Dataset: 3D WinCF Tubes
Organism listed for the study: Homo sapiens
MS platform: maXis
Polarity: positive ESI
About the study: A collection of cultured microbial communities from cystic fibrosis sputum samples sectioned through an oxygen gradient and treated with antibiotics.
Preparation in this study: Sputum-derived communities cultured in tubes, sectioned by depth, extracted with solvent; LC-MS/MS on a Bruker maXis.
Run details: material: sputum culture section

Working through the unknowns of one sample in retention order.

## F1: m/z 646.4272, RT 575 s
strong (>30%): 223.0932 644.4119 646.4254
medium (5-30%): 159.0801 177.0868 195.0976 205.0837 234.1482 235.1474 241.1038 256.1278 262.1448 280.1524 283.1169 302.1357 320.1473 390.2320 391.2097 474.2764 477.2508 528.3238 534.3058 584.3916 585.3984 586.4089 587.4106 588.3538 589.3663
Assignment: Candidate ion formulas, none certain: C35H61NNaO8+ 0.09.

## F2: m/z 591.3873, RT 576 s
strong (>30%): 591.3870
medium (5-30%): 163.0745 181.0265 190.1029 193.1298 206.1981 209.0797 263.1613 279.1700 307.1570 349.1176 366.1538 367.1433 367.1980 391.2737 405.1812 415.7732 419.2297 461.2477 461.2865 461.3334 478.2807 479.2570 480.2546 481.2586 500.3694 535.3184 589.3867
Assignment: Ion formula probably C34H55O8+. A better scan would help confirm this.

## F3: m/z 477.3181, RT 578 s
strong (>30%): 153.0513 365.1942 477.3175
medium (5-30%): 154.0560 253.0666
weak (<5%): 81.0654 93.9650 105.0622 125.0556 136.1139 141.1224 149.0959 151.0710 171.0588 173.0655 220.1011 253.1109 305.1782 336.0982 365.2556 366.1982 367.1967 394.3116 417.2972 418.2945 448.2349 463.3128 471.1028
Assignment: C26H46NaO6+; most likely C26H46O6 as [M+Na]+. No structure assigned. A better scan would help confirm this.
Annotated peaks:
  477.3175 = C26H46NaO6+ (precursor)
  417.2972 = C24H42NaO4+
  365.1942 = C18H30NaO6+
  253.0666 = C10H14NaO6+
  153.0513 = C6H10NaO3+
  149.0959 = C10H13O+
  125.0556 = C5H10NaO2+

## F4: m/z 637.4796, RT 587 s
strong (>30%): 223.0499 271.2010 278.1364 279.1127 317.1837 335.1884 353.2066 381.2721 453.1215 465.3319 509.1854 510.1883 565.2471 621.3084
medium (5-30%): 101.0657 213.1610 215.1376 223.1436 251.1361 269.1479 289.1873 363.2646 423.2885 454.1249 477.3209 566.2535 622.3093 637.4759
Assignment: Ion formula probably C36H65N2O7+. This ion alone may not settle the call.
Annotated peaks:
  637.4759 = C36H65N2O7+ (precursor)
  477.3209 = C28H45O6+
  465.3319 = C26H45N2O5+
  381.2721 = C21H37N2O4+
  363.2646 = C21H35N2O3+
  353.2066 = C18H29N2O5+
  317.1837 = C18H25N2O3+
  279.1127 = C17H15N2O2+
  278.1364 = C15H20NO4+
  271.2010 = C14H27N2O3+
  269.1479 = C13H21N2O4+
  223.1436 = C12H19N2O2+
  223.0499 = C13H7N2O2+
  215.1376 = C10H19N2O3+

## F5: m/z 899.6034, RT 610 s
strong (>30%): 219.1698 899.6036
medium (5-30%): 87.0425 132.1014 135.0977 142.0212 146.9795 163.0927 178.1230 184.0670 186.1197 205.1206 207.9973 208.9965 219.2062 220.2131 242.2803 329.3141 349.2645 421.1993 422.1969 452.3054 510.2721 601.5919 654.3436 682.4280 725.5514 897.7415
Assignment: By mass alone: 87.0425 C4H7O2+.

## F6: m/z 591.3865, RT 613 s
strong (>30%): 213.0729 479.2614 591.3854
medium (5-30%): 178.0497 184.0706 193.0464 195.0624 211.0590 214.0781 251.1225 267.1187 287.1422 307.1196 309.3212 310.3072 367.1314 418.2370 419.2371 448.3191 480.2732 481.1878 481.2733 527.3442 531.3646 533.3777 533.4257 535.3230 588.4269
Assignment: Mass differences fit C4H8 to 535.3230, C2H4O2 to 531.3646.

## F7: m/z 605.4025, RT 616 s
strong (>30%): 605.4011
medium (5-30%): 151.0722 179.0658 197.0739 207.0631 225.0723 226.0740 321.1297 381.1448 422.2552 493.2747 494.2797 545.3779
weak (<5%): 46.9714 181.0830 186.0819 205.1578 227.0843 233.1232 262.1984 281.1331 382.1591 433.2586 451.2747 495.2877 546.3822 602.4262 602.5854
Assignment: Ion formula probably C33H58NaO8+.
Annotated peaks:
  605.4011 = C33H58NaO8+ (precursor)
  545.3779 = C31H54NaO6+
  495.2877 = C25H44NaO8+
  493.2747 = C25H42NaO8+
  225.0723 = C9H14NaO5+
  205.1578 = C14H21O+
  181.0830 = C8H14NaO3+
  179.0658 = C8H12NaO3+
  151.0722 = C7H12NaO2+

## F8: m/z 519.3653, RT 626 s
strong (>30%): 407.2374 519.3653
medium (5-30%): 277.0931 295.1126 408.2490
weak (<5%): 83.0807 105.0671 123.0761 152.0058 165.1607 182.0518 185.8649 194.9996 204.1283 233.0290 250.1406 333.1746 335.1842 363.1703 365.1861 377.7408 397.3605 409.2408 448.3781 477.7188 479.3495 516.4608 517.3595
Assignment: C29H52NaO6+; most likely C29H52O6 as [M+Na]+. No structure assigned. A better scan would help confirm this.
Annotated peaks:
  407.2374 = C21H36NaO6+
  335.1842 = C17H28NaO5+
  295.1126 = C13H20NaO6+

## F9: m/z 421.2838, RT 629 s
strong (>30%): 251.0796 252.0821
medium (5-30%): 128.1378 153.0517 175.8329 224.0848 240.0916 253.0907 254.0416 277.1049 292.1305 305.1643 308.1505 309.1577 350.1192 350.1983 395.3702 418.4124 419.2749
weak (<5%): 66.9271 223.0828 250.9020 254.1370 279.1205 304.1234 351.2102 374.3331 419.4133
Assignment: C27H37N2O2+; most likely C27H36N2O2 as [M+H]+. No structure assigned. Likely class: Anthracenes.
Annotated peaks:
  309.1577 = C19H21N2O2+
  305.1643 = C20H21N2O+
  292.1305 = C19H18NO2+
  251.0796 = C15H11N2O2+
Possible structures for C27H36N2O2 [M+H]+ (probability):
  1-(2-ethylhexylamino)-4-(pentylamino)anthracene-9,10-dione, CCCCCNc1ccc(NCC(CC)CCCC)c2c1C(=O)c1ccccc1C2=O 43%
  CCCCC(CC)CNc1ccc(NCCC(C)C)c2c1C(=O)c1ccccc1C2=O 18%
  something else 39%

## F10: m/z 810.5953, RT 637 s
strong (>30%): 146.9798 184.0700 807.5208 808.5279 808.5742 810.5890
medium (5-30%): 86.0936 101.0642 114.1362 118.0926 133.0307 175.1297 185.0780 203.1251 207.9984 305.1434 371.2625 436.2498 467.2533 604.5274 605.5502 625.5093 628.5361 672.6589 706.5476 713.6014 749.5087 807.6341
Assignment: Ion formula probably C46H85NO8P+.

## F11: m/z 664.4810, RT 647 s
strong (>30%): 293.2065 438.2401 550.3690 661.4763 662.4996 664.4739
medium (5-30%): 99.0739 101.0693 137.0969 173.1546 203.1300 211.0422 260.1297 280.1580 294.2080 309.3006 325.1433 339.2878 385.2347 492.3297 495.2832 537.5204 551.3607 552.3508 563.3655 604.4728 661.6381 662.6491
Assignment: By mass alone: 137.0969 C9H13O+, 101.0693 C4H9N2O+.

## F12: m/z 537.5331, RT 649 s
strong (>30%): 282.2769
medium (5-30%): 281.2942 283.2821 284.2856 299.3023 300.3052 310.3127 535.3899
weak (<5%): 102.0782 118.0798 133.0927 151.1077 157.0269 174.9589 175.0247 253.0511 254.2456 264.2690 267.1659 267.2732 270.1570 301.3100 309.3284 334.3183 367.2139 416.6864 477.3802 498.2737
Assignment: [M+H]+ of C34H68N2O2; a weak lead is N-[2-(hexadecanoylamino)ethyl]hexadecanamide, CCCCCCCCCCCCCCCC(=O)NCCNC(=O)CCCCCCCCCCCCCCC or something close to it. Likely class: Fatty Acyls.
Annotated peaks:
  299.3023 = C18H39N2O+
  282.2769 = C18H36NO+
  281.2942 = C18H37N2+
  254.2456 = C16H32NO+
Possible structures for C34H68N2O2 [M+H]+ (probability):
  N-[2-(hexadecanoylamino)ethyl]hexadecanamide, CCCCCCCCCCCCCCCC(=O)NCCNC(=O)CCCCCCCCCCCCCCC 63%
  something else 37%

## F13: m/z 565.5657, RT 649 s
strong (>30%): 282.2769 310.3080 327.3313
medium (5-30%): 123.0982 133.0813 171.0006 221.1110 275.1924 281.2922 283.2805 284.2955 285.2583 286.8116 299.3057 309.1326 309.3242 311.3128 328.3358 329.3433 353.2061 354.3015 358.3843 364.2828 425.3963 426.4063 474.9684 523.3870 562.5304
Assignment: Ion formula probably C36H73N2O2+.
Annotated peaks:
  310.3080 = C20H40NO+
  309.3242 = C20H41N2+
  299.3057 = C18H39N2O+
  285.2583 = C21H33+
  284.2955 = C18H38NO+
  282.2769 = C18H36NO+
  281.2922 = C18H37N2+
Possible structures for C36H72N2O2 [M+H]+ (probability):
  N-[2-(hexadecanoylamino)ethyl]octadecanamide, CCCCCCCCCCCCCCCCCC(=O)NCCNC(=O)CCCCCCCCCCCCCCC 38%
  N-[4-(hexadecanoylamino)butyl]hexadecanamide, CCCCCCCCCCCCCCCC(=O)NCCCCNC(=O)CCCCCCCCCCCCCCC 5%
  something else 57%

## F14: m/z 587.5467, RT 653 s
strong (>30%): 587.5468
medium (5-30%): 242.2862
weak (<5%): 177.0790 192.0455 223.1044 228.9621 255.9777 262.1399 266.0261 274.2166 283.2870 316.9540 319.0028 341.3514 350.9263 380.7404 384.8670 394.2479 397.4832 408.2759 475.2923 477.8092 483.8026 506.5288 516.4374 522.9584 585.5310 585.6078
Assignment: Composition C36H72N2NaO2+; not identified further. This ion alone may not settle the call.

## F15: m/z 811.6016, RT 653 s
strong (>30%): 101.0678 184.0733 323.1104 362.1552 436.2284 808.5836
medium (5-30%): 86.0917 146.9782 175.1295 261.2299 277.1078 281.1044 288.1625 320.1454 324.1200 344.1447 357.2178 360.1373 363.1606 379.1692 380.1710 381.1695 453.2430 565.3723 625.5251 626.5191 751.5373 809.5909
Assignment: Ion formula probably C45H84N2O8P+. A better scan would help confirm this.

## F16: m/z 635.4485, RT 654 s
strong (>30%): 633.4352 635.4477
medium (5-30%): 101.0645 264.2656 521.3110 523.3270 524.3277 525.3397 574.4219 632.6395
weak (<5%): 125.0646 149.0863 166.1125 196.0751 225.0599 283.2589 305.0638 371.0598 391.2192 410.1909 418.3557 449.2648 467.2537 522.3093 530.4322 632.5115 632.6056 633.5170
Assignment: Ion formula probably C35H64NaO8+. This ion alone may not settle the call.

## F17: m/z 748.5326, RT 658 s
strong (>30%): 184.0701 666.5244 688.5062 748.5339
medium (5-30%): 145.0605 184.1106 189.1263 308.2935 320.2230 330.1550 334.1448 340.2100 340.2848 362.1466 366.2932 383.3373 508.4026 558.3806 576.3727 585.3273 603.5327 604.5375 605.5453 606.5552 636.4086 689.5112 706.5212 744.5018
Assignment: Mass differences fit C2H2O to 706.5212, C2H4O2 to 688.5062.

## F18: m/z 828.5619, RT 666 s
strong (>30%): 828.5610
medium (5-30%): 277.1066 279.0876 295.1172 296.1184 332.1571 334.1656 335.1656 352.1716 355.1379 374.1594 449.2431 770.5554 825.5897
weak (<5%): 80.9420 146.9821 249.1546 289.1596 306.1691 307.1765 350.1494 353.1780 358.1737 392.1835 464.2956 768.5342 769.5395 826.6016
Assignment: Mass differences fit C2H4O2 to 768.5342.

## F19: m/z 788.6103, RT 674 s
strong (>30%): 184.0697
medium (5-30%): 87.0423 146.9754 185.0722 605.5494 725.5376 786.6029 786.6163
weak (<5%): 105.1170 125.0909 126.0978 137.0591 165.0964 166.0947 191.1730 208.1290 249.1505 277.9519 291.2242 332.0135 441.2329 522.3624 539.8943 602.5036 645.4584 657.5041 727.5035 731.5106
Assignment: Ion formula probably C44H87NO8P+.
